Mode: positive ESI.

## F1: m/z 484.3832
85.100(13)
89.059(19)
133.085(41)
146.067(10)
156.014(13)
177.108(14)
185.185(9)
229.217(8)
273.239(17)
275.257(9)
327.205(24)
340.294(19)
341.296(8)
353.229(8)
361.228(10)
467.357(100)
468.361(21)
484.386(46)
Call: Likely formula C24H50O8 ([M+NH4]+, ion C24H54NO8+). A better scan would help confirm this. Confidence 0.70. Elutes at 355 s.
Fragment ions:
- 85.100 C6H13+
- 89.059 C4H9O2+
- 133.085 C6H13O3+
- 275.257 C16H35O3+
- 467.357 C24H51O8+ (NH3 lost)
- 484.386 C24H54NO8+ precursor
Possible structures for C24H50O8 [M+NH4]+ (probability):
- CCCCCCCCCCOCCOCCOCCOCCOCCOCCOCCO 0.24
- CCCCCCCCCCC(O)COCCOCCOCCOCCOCCOCCO 0.04
- CCCCCC(CCCC)OCCOCCOCCOCCOCCOCCOCCO 0.03
- other 0.69

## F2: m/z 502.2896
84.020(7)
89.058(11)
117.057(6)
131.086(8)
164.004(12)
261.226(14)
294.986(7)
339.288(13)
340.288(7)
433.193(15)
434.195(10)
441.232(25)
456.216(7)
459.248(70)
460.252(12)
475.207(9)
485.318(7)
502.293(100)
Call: No formula scored well. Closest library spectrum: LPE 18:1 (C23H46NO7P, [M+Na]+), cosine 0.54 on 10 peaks; too weak to name it. Elutes at 356 s.

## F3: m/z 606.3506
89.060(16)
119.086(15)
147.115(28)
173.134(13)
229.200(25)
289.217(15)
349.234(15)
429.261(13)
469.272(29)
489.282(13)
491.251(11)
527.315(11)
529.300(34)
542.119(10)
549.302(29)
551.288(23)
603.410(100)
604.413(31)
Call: Ion formula probably C29H52NO12+. A better scan would help confirm this. Elutes at 356 s.

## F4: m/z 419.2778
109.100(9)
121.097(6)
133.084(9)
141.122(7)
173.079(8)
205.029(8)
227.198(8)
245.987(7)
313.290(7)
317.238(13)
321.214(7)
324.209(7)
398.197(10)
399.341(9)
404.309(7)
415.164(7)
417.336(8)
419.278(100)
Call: Ion formula probably C25H39O5+. A better scan would help confirm this. Elutes at 359 s.

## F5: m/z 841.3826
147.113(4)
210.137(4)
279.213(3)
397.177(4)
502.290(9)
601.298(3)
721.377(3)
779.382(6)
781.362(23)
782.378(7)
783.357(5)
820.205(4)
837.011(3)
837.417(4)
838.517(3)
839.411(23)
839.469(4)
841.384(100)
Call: Ion formula probably C41H54N8NaO10+. A better scan would help confirm this. Confidence 0.79. Elutes at 360 s.
Fragment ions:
- 779.382 C40H52N8NaO7+ (CH2O3 lost)
- 782.378 C40H53N7NaO8+ (CHNO2 lost)
- 841.384 C41H54N8NaO10+ precursor

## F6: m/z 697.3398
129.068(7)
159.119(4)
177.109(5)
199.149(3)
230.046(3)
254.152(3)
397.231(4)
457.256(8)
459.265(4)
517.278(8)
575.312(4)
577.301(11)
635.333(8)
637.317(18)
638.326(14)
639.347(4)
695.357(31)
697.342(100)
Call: Losses from the precursor: C2H4O2 to 637.317. No formula scored well. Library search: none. Elutes at 361 s.

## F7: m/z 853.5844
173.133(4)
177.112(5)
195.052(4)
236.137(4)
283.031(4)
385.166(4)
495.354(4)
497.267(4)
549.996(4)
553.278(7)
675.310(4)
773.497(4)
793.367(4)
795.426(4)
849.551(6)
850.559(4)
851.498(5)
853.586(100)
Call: Composition C42H86NaO15+; not identified further. This ion alone may not settle the call. Elutes at 361 s.

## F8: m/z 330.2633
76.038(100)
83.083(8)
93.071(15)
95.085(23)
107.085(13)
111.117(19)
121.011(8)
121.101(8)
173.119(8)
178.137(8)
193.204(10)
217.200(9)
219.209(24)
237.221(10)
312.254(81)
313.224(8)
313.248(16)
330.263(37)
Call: Likely 3-hydroxyhexadecanoyl glycine, CCCCCCCCCCCCCC(O)CC(=O)NCC(=O)O or a close isomer (C18H35NO4, [M+H]+). Likely class: Carboxylic acids and derivatives. Confidence 0.73. Elutes at 363 s.
Fragment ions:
- 95.085 C7H11+
- 107.085 C8H11+
- 111.117 C8H15+
- 121.101 C9H13+
- 219.209 C16H27+ (C2H9NO4 lost)
- 237.221 C16H29O+ (C2H7NO3 lost)
- 312.254 C18H34NO3+ (H2O lost)
- 330.263 C18H36NO4+ precursor
Possible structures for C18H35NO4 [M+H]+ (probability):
- 3-hydroxyhexadecanoyl glycine, CCCCCCCCCCCCCC(O)CC(=O)NCC(=O)O 0.73
- other 0.27

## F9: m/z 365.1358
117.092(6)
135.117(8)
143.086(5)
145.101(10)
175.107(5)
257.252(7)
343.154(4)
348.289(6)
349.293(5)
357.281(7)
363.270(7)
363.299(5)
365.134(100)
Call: Composition C20H22NaO5+; not identified further. This ion alone may not settle the call. Elutes at 364 s.

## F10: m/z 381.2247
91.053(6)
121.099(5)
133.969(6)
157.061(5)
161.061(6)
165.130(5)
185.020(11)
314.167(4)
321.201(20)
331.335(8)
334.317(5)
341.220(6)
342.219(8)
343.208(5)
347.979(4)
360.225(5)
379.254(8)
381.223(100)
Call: Ion formula probably C19H34NaO6+. A better scan would help confirm this. Elutes at 365 s.

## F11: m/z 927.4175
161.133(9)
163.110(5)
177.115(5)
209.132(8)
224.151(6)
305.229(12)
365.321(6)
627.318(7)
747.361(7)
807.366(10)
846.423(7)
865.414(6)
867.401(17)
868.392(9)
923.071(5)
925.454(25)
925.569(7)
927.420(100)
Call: No formula scored well. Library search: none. Elutes at 366 s.

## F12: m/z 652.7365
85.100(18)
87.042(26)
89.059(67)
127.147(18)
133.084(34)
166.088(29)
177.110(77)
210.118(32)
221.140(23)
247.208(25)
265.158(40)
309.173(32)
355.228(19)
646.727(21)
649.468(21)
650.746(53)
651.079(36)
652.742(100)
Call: Low-mass fragments fit 127.147 C9H19+, 89.059 C4H9O2+, 85.100 C6H13+. No formula scored well. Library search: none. Elutes at 366 s.

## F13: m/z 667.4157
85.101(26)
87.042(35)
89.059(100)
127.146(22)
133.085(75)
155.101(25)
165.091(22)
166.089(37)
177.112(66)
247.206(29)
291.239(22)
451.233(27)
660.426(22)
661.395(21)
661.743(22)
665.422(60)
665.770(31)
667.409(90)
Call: Low-mass fragments fit 89.059 C4H9O2+, 87.042 C4H7O2+, 85.101 C6H13+. No formula scored well. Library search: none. Elutes at 367 s.

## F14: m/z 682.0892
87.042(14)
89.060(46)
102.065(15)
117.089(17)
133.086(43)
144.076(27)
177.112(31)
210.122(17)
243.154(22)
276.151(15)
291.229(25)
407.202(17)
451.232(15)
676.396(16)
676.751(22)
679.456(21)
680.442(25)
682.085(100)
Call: Low-mass fragments fit 133.086 C6H13O3+, 102.065 C3H8N3O+, 89.060 C4H9O2+. No formula scored well. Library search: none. Elutes at 367 s.

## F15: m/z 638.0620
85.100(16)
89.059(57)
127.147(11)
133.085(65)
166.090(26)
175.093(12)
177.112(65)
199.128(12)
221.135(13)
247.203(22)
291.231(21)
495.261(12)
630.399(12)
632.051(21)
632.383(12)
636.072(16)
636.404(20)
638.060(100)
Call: Low-mass fragments fit 127.147 C9H19+, 89.059 C4H9O2+, 85.100 C6H13+. No formula scored well. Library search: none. Elutes at 367 s.

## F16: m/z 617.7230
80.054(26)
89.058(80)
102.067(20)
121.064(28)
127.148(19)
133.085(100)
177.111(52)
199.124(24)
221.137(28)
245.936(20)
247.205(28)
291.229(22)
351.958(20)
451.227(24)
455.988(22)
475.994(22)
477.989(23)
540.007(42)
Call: Low-mass fragments fit 127.148 C9H19+, 89.058 C4H9O2+. No formula scored well. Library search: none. Elutes at 368 s.

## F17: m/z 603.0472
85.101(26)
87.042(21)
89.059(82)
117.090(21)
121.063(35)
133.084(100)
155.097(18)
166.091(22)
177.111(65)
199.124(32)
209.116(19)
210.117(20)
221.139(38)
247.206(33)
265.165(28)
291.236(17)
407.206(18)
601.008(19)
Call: Low-mass fragments fit 89.059 C4H9O2+, 85.101 C6H13+. No formula scored well. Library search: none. Elutes at 368 s.

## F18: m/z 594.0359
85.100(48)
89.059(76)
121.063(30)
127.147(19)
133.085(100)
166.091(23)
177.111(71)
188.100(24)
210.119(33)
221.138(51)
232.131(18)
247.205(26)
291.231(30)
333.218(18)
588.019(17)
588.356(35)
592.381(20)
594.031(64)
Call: Low-mass fragments fit 127.147 C9H19+, 89.059 C4H9O2+, 85.100 C6H13+. No formula scored well. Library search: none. Elutes at 369 s.

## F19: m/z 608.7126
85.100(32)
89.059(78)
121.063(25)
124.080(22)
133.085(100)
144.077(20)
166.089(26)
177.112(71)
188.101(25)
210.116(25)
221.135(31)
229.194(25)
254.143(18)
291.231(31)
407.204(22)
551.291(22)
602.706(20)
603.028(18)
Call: Low-mass fragments fit 89.059 C4H9O2+, 85.100 C6H13+. No formula scored well. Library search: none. Elutes at 369 s.

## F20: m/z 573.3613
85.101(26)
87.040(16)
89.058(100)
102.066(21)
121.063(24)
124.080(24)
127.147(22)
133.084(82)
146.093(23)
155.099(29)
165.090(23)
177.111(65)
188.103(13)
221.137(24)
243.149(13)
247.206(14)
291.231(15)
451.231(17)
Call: Likely formula C30H52O10 ([M+H]+, ion C30H53O10+). Confidence 0.84. Elutes at 369 s.
Fragment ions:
- 85.101 C6H13+
- 89.058 C4H9O2+
- 127.147 C9H19+
- 133.084 C6H13O3+
- 165.090 C10H13O2+
- 177.111 C8H17O4+
- 221.137 C10H21O5+
- 291.231 C19H31O2+

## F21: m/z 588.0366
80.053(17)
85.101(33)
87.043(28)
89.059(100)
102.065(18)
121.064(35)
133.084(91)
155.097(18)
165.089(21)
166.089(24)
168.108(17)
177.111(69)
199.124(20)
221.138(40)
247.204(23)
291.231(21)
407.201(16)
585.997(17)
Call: Low-mass fragments fit 121.064 C8H9O+, 102.065 C3H8N3O+, 89.059 C4H9O2+, 87.043 C4H7O2+, 85.101 C6H13+. Tentative formulas, best first: C15H20N5O16P2+, score 0.09. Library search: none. Elutes at 369 s.

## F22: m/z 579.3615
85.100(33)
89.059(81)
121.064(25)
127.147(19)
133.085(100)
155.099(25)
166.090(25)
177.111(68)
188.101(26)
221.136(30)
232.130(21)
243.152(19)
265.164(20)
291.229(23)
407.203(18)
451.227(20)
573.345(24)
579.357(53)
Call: Low-mass fragments fit 127.147 C9H19+, 121.064 C8H9O+, 89.059 C4H9O2+, 85.100 C6H13+. No formula scored well. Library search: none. Elutes at 370 s.

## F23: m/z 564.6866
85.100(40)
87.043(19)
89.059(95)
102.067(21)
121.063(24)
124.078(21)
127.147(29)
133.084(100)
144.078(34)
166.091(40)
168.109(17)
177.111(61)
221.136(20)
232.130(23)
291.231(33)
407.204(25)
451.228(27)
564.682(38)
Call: Low-mass fragments fit 127.147 C9H19+, 89.059 C4H9O2+, 87.043 C4H7O2+, 85.100 C6H13+. No formula scored well. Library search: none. Elutes at 370 s.

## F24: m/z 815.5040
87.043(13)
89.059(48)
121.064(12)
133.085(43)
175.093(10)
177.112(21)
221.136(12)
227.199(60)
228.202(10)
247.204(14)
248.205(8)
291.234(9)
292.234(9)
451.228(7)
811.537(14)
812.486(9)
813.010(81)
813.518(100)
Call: Low-mass fragments fit 89.059 C4H9O2+, 87.043 C4H7O2+. No formula scored well. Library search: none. Elutes at 370 s.

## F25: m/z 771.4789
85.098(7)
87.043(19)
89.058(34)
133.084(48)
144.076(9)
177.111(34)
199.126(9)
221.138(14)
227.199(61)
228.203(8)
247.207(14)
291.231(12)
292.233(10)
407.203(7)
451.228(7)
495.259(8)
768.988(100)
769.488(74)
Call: Low-mass fragments fit 89.058 C4H9O2+, 87.043 C4H7O2+. No formula scored well. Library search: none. Elutes at 371 s.

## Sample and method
Organism: Homo sapiens
Mass spectrometer: maXis
Study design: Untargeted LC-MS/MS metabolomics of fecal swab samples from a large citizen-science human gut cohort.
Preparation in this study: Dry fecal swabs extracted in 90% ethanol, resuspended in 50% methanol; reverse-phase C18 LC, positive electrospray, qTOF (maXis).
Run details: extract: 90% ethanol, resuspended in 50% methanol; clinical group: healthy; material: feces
Title: AmericanGut3K dataset
